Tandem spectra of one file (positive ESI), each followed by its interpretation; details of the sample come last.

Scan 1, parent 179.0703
91.055:410 "C7H7+ loss of C3H4O3"; 95.050:47 "C6H7O+ loss of C4H4O2"; 105.070:55 "C8H9+ loss of C2H2O3"; 119.049:855 "C8H7O+ loss of C2H4O2"; 123.044:196 "C7H7O2+ loss of C3H4O"; 133.029:144 "C8H5O2+ loss of C2H6O"; 137.060:83 "C8H9O2+ loss of C2H2O"; 147.044:999 "C9H7O2+ loss of CH4O"; 151.039:60 "C8H7O3+ loss of C2H4"; 179.070:136 "C10H11O3+ (precursor)"
ID: Tentatively Methyl 4-hydroxycinnamate, COC(=O)C=Cc1ccc(O)cc1 (C10H10O3, [M+H]+). (p = 0.65). Energy setting: 27.5.
Candidates for C10H10O3 [M+H]+, with the chance of each: Methyl 4-hydroxycinnamate, COC(=O)C=Cc1ccc(O)cc1, p=0.65 | something else, p=0.35

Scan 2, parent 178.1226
56.966:51; 91.055:47 "C7H7+ loss of C4H9NO"; 105.070:40 "C8H9+ loss of C3H7NO"; 118.065:116 "C8H8N+ loss of C3H8O"; 119.073:116 "C8H9N+•"; 123.044:121; 133.029:97; 134.096:719 "C9H12N+ loss of C2H4O"; 137.082:72; 178.123:999 "C11H16NO+ (precursor)"
ID: Ion C11H16NO+, likely [M+H]+ of C11H15NO; structure open. (p = 0.73). Energy setting: 27.5.

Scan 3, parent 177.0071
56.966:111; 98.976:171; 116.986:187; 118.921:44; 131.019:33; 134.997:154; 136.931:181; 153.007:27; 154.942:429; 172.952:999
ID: Likely inorganic or metal-containing ion. (p = 0.65). Energy setting: 27.5.

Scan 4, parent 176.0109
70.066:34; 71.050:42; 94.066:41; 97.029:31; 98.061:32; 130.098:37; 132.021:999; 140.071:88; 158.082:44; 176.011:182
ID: Mass differences fit CO2 to 132.021. Tentative formulas, best first: C5H7NO4P+, score 0.08. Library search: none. Energy setting: 27.5.

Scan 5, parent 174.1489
71.050:140 "C4H7O+"; 72.938:22; 98.985:76; 115.076:999 "C6H11O2+ loss of C3H9N"; 132.958:20; 150.969:64; 174.149:40 "C9H20NO2+ (precursor)"
ID: Tentatively Butyrylcholine, CCCC(=O)OCC[N+](C)(C)C (C9H20NO2, [M]+). (p = 0.60). Energy setting: 27.5.
Candidates for C9H20NO2 [M]+, with the chance of each: Butyrylcholine, CCCC(=O)OCC[N+](C)(C)C, p=0.60 | trimethyl-[2-(2-methylpropanoyloxy)ethyl]azanium, CC(C)C(=O)OCC[N+](C)(C)C, p=0.11 | something else, p=0.29

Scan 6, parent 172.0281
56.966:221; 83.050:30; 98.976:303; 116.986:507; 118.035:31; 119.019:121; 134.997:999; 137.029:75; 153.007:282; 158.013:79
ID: Reads as calcium adduct ion (CaC5H10NO3+). (p = 0.74). Energy setting: 27.5.

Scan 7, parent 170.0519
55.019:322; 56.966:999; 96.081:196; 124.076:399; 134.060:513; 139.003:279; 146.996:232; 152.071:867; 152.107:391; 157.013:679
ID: Small ions: 124.076 C7H10NO+, 96.081 C6H10N+. No confident formula. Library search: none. Energy setting: 27.5.

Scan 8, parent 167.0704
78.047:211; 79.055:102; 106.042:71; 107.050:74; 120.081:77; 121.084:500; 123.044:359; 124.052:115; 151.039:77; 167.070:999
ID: Mass differences fit C2H4O2 to 107.050. Small ions: 123.044 C7H7O2+, 107.050 C7H7O+. No confident formula. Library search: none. Energy setting: 27.5.

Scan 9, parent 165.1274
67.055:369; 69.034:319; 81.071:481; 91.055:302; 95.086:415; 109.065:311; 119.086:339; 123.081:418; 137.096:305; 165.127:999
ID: Mass differences fit C2H4 to 137.096, C3H6 to 123.081, C2H6O to 119.086, C4H8 to 109.065. Small ions: 137.096 C9H13O+, 123.081 C8H11O+, 119.086 C9H11+, 109.065 C7H9O+, 95.086 C7H11+, 91.055 C7H7+. Possible markers: 91.055 (benzyl or tropylium). No confident formula. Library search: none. Energy setting: 27.5.

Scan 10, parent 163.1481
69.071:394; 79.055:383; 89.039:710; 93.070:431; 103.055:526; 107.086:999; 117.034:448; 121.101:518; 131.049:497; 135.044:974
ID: Best ion formula, uncertain: C12H19+. The call may need more than this one scan. Energy setting: 27.5.

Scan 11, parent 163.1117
79.055:244 "C6H7+ loss of C5H8O"; 91.055:200 "C7H7+ loss of C4H8O"; 93.070:262 "C7H9+ loss of C4H6O"; 103.055:209 "C8H7+ loss of C3H8O"; 105.070:203 "C8H9+ loss of C3H6O"; 107.050:238 "C7H7O+ loss of C4H8"; 107.086:365 "C8H11+ loss of C3H4O"; 135.044:281; 136.076:438; 163.112:999 "C11H15O+ (precursor)"
ID: The ion is C11H15O+. (p = 1.00). Energy setting: 27.5.

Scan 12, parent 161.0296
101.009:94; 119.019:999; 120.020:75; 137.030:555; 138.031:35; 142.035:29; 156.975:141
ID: Reads as magnesium adduct ion (MgC4H9O5+). (p = 0.83). Energy setting: 27.5.

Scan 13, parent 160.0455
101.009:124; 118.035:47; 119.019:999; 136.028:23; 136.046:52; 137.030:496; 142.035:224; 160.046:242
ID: Reads as magnesium adduct ion (MgC4H10NO4+). (p = 0.59). Energy setting: 27.5.

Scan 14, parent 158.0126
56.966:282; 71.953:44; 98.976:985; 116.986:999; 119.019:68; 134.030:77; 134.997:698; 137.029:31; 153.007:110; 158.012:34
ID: Reads as calcium adduct ion (CaC4H8NO3+). (p = 0.91). Energy setting: 27.5.

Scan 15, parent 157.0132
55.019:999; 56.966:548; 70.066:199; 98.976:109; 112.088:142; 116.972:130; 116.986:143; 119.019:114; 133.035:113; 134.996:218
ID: No confident formula. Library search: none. Energy setting: 27.5.

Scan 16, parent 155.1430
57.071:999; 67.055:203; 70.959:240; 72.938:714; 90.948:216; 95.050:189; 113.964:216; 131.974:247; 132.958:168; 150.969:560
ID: Ion C10H19O+, likely [M+H]+ of C10H18O; structure open. Much of the strong signal is not assigned to this ion. Energy setting: 27.5.

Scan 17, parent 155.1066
55.055:190 "C4H7+"; 59.050:43 "C3H7O+ loss of C6H8O"; 67.055:999 "C5H7+ loss of C4H8O2"; 72.938:137; 81.071:142 "C6H9+ loss of C3H6O2"; 83.086:47 "C6H11+ loss of C3H4O2"; 91.055:54 "C7H7+ loss of C2H8O2"; 109.102:173 "C8H13+ loss of CH2O2"; 113.964:44; 131.974:61
ID: Ion C9H15O2+, likely [M+H]+ of C9H14O2; structure open. (p = 0.84). Energy setting: 27.5.

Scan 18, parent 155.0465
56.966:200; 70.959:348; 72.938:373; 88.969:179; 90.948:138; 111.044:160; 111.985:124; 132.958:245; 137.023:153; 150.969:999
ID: Best ion formula, uncertain: C4H12O4P+. The call may need more than this one scan. Much of the strong signal is not assigned to this ion. Energy setting: 27.5.

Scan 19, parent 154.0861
55.055:66 "C4H7+ loss of C4H5NO2"; 81.071:91 "C6H9+ loss of C2H3NO2"; 97.053:39; 98.061:36 "C5H8NO+ loss of C3H4O"; 109.065:72 "C7H9O+ loss of CH3NO"; 110.061:50 "C6H8NO+ loss of C2H4O"; 111.068:51; 126.091:41 "C7H12NO+ loss of CO"; 139.063:57 "C7H9NO2+•"; 154.086:999 "C8H12NO2+ (precursor)"
ID: Ion C8H12NO2+, likely [M+H]+ of C8H11NO2; structure open. (p = 0.85). Energy setting: 27.5.

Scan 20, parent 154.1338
56.966:72; 60.082:203 "C3H10N+ loss of C5H6N2"; 68.050:68 "C4H6N+ loss of C4H10N2"; 95.061:999 "C5H7N2+ loss of C3H9N"; 96.064:25; 119.019:40; 126.055:25; 131.019:72; 149.029:28; 154.134:334 "C8H16N3+ (precursor)"
ID: Best ion formula, uncertain: C8H16N3+. The call may need more than this one scan. (p = 0.84). Energy setting: 27.5.
Candidates for C8H16N3 [M]+, with the chance of each: 2-(1H-imidazol-5-yl)ethyl-trimethylazanium, C[N+](C)(C)CCc1cnc[nH]1, p=0.44 | something else, p=0.56

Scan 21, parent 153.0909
55.019:301 "C3H3O+ loss of C6H10O"; 55.055:86 "C4H7+ loss of C5H6O2"; 67.055:126 "C5H7+ loss of C4H6O2"; 79.055:74 "C6H7+ loss of C3H6O2"; 83.050:550 "C5H7O+ loss of C4H6O"; 93.070:100 "C7H9+ loss of C2H4O2"; 97.065:85 "C6H9O+ loss of C3H4O"; 99.045:194 "C5H7O2+ loss of C4H6"; 107.086:79 "C8H11+ loss of CH2O2"; 111.044:999 "C6H7O2+ loss of C3H6"
ID: Ion C9H13O2+, likely [M+H]+ of C9H12O2; structure open. (p = 0.78). Energy setting: 27.5.
Candidates for C9H12O2 [M+H]+, with the chance of each: 2-Isopropyl-1,4-benzenediol, CC(C)c1cc(O)ccc1O, p=0.10 | 4-butylcyclopent-4-ene-1,3-dione, CCCCC1=CC(=O)CC1=O, p=0.07 | 3-butylidene-5-methylfuran-2-one, CCCC=C1C=C(C)OC1=O, p=0.05 | something else, p=0.78

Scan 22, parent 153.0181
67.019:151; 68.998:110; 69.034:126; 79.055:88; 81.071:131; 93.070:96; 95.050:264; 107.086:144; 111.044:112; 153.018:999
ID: Best ion formula, uncertain: C7H5O4+. The call may need more than this one scan. Energy setting: 27.5.

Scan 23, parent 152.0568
56.966:27; 92.050:12; 109.051:22 "C4H5N4+ loss of HNCO"; 110.035:123 "C4H4N3O+ loss of CH2N2"; 110.060:54; 111.045:13; 128.046:81; 134.046:12 "C5H4N5+ loss of H2O"; 135.030:137 "C5H3N4O+ loss of NH3"; 152.057:999 "C5H6N5O+ (precursor)"
ID: Best ion formula, uncertain: C5H6N5O+. The call may need more than this one scan. (p = 0.56). Energy setting: 27.5.

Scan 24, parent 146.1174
55.055:375 "C4H7+ loss of C3H9NO2"; 60.056:48; 60.082:269 "C3H10N+ loss of C4H6O2"; 69.034:34; 82.066:999 "C5H8N+ loss of C2H8O2"; 86.061:214 "C4H8NO+ loss of C3H8O"; 87.045:884 "C4H7O2+ loss of C3H9N"; 100.076:352 "C5H10NO+ loss of C2H6O"; 128.071:145; 146.117:137 "C7H16NO2+ (precursor)"
ID: Best ion formula, uncertain: C7H16NO2+. The call may need more than this one scan. (p = 0.84). Energy setting: 27.5.

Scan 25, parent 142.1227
56.966:47; 67.055:76 "C5H7+ loss of C3H9NO"; 70.066:80 "C4H8N+ loss of C4H8O"; 93.070:102 "C7H9+ loss of CH7NO"; 96.081:745 "C6H10N+ loss of C2H6O"; 98.097:53 "C6H12N+ loss of C2H4O"; 119.019:321; 124.112:483 "C8H14N+ loss of H2O"; 137.030:139; 142.123:999 "C8H16NO+ (precursor)"
ID: Tentatively Tropine, CN1C2CCC1CC(O)C2 (C8H15NO, [M+H]+). Likely class: Tropane alkaloids. (p = 0.50). Energy setting: 27.5.
Candidates for C8H15NO [M+H]+, with the chance of each: Tropine, CN1C2CCC1CC(O)C2, p=0.50 | Physoperuvine, CN1C2CCCC1(O)CC2, p=0.05 | something else, p=0.45

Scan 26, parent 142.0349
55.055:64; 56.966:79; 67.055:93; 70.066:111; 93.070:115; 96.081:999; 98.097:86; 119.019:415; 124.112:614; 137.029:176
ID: No confident formula. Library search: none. Energy setting: 27.5.

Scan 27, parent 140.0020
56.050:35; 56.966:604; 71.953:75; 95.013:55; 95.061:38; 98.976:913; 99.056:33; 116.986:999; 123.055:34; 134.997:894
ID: Likely inorganic or metal-containing ion. (p = 0.80). Energy setting: 27.5.

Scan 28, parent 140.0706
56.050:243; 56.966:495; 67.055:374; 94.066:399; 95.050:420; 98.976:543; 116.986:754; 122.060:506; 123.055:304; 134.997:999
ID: Ion C7H10NO2+, likely [M+H]+ of C7H9NO2; structure open. Much of the strong signal is not assigned to this ion. Energy setting: 27.5.

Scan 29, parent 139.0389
56.050:55; 56.966:85; 65.039:201 "C5H5+ loss of C2H2O3"; 93.034:58 "C6H5O+ loss of CH2O2"; 98.976:93; 111.044:178 "C6H7O2+ loss of CO"; 116.986:140; 121.029:999 "C7H5O2+ loss of H2O"; 134.996:191; 139.039:69 "C7H7O3+ (precursor)"
ID: Ion C7H7O3+, likely [M+H]+ of C7H6O3; structure open. (p = 0.80). Energy setting: 27.5.

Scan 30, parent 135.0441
79.055:640 "C6H7+ loss of C2O2"; 89.039:999 "C7H5+ loss of CH2O2"; 91.055:468 "C7H7+ loss of CO2"; 93.070:241; 95.050:252; 105.070:147; 107.050:399 "C7H7O+ loss of CO"; 107.086:467; 117.034:267 "C8H5O+ loss of H2O"; 135.044:757 "C8H7O2+ (precursor)"
ID: Ion C8H7O2+, likely [M+H]+ of C8H6O2; structure open. (p = 0.81). Energy setting: 27.5.
Candidates for C8H6O2 [M+H]+, with the chance of each: Phthalide, O=C1OCc2ccccc21, p=0.05 | cycloocta-2,5,7-triene-1,4-dione, O=c1ccccc(=O)cc1, p=0.05 | 4H-1-benzofuran-2-one, O=C1C=C2CC=CC=C2O1, p=0.04 | Phthalaldehyde, O=Cc1ccccc1C=O, p=0.03 | something else, p=0.83

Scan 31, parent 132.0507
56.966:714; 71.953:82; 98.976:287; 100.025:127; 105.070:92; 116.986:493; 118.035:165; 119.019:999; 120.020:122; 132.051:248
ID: Reads as magnesium adduct ion (MgC3H10NO3+). (p = 0.68). Energy setting: 27.5.

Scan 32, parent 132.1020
56.966:36; 69.071:29; 86.097:999 "C5H12N+ loss of CH2O2"; 87.100:30; 105.070:69
ID: Tentatively Leucine, CC(C)CC(N)C(=O)O or a related isomer (C6H13NO2, [M+H]+). Likely class: Carboxylic acids and derivatives. (p = 0.62). Energy setting: 27.5.
Candidates for C6H13NO2 [M+H]+, with the chance of each: Leucine, CC(C)CC(N)C(=O)O, p=0.62 | Isoleucine, CCC(C)C(N)C(=O)O, p=0.05 | something else, p=0.33

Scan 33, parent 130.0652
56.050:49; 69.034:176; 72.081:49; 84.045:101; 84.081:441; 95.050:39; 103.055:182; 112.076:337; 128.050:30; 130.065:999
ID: Best ion formula, uncertain: C9H8N+. The call may need more than this one scan. Energy setting: 27.5.

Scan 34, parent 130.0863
56.050:47 "C3H6N+ loss of C3H6O2"; 70.066:25; 84.045:59 "C4H6NO+ loss of C2H6O"; 84.081:999 "C5H10N+ loss of CH2O2"; 85.085:31; 112.076:24; 130.086:69 "C6H12NO2+ (precursor)"
ID: Tentatively Pipecolic acid, O=C(O)C1CCCCN1 (C6H11NO2, [M+H]+). Likely class: Carboxylic acids and derivatives. (p = 0.61). Energy setting: 27.5.
Candidates for C6H11NO2 [M+H]+, with the chance of each: Pipecolic acid, O=C(O)C1CCCCN1, p=0.61 | something else, p=0.39

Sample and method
Source given for the study: Morus alba
MS platform: Q Exactive
Study: Reference metabolome of Morus alba, several tissues, redundant spectra removed
